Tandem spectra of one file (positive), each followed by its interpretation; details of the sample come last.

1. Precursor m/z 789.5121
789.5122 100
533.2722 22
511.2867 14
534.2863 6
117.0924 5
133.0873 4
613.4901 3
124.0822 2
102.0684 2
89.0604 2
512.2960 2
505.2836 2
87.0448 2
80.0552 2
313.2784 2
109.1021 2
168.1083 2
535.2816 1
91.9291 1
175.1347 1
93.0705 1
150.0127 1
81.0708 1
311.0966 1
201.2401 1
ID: Low-mass fragments fit 93.0705 C7H9+, 89.0604 C4H9O2+, 87.0448 C4H7O2+, 81.0708 C6H9+. RT 6.6 min.

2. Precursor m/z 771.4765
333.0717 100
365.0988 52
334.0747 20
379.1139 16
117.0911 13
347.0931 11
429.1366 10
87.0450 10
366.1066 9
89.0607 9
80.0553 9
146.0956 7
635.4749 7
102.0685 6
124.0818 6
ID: Low-mass fragments fit 146.0956 C10H12N+, 87.0450 C4H7O2+. RT 6.6 min.

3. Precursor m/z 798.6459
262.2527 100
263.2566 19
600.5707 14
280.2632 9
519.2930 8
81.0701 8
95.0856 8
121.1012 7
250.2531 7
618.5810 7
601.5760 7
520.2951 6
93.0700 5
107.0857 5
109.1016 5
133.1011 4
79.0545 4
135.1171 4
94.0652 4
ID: A weak lead: HexCer 40:2;O3, C46H87NO9, [M+H]+. RT 6.6 min.
Assigned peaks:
- 79.0545 = C6H7+
- 81.0701 = C6H9+
- 93.0700 = C7H9+
- 94.0652 = C6H8N+
- 95.0856 = C7H11+
- 107.0857 = C8H11+
- 109.1016 = C8H13+
- 121.1012 = C9H13+
- 133.1011 = C10H13+
- 135.1171 = C10H15+
- 250.2531 = C17H32N+
- 262.2527 = C18H32N+
- 280.2632 = C18H34NO+
- 600.5707 = C40H74NO2+
- 618.5810 = C40H76NO3+

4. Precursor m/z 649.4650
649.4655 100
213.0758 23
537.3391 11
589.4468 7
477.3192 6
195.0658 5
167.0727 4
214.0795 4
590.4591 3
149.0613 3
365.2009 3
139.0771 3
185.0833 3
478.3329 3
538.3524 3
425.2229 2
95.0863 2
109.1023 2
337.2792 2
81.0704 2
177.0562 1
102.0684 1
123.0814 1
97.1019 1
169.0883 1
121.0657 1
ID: C36H66NaO8+; most likely C36H66O8 as [M+Na]+. No structure assigned. Class: Carboxylic acids and derivatives. A better scan would help confirm this. RT 6.6 min.
Assigned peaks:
- 81.0704 = C6H9+
- 95.0863 = C7H11+
- 97.1019 = C7H13+
- 121.0657 = C8H9O+
- 123.0814 = C8H11O+
- 195.0658 = C10H11O4+
- 213.0758 = C10H13O5+
- 477.3192 = C26H46NaO6+
- 537.3391 = C28H50NaO8+
- 649.4655 = C36H66NaO8+ precursor

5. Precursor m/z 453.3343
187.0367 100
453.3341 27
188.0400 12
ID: C28H46NaO3+; most likely C28H46O3 as [M+Na]+. No structure assigned. Another ion of the same compound would help confirm this. RT 6.6 min.
Assigned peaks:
- 187.0367 = C9H8NaO3+
- 453.3341 = C28H46NaO3+ precursor

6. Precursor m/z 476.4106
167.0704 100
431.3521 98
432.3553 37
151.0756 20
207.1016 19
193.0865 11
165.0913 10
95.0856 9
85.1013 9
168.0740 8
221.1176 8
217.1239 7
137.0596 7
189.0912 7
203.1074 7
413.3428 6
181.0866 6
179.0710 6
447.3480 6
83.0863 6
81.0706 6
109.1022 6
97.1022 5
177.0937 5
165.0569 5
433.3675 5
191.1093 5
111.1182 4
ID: Ion formula probably C30H54NO3+. The call may need more than this one scan. RT 6.7 min.
Assigned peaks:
- 81.0706 = C6H9+
- 83.0863 = C6H11+
- 85.1013 = C6H13+
- 95.0856 = C7H11+
- 97.1022 = C7H13+
- 137.0596 = C8H9O2+
- 151.0756 = C9H11O2+
- 165.0913 = C10H13O2+
- 167.0704 = C9H11O3+
- 179.0710 = C10H11O3+
- 181.0866 = C10H13O3+
- 189.0912 = C12H13O2+
- 193.0865 = C11H13O3+
- 203.1074 = C13H15O2+
- 207.1016 = C12H15O3+
- 221.1176 = C13H17O3+
- 413.3428 = C28H45O2+ (C2H9NO lost)
- 431.3521 = C28H47O3+ (C2H7N lost)
- 433.3675 = C28H49O3+ (C2H5N lost)

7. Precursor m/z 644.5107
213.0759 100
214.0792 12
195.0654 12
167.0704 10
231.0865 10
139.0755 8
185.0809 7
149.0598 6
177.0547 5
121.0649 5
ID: C36H70NO8+; most likely C36H66O8 as [M+NH4]+. No structure assigned. RT 6.7 min.
Assigned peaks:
- 121.0649 = C8H9O+
- 139.0755 = C8H11O2+
- 149.0598 = C9H9O2+
- 167.0704 = C9H11O3+
- 177.0547 = C10H9O3+
- 185.0809 = C9H13O4+
- 195.0654 = C10H11O4+
- 213.0759 = C10H13O5+
- 231.0865 = C10H15O6+

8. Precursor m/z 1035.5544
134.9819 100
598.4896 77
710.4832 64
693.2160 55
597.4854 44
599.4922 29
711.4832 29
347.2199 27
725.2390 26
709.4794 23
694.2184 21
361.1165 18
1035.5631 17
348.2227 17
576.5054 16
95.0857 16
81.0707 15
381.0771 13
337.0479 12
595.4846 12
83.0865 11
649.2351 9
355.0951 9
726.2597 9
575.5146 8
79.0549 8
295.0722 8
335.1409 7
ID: Low-mass fragments fit 95.0857 C7H11+, 83.0865 C6H11+, 81.0707 C6H9+, 79.0549 C6H7+. RT 6.7 min.

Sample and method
Sample origin: Zea mays with Bacillus subtilis
MS platform: Q-Exactive
Preparation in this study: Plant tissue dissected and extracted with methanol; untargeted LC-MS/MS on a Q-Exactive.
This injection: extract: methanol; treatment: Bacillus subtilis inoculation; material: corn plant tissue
Data set: Corn-Bacillus Interaction V
Tags: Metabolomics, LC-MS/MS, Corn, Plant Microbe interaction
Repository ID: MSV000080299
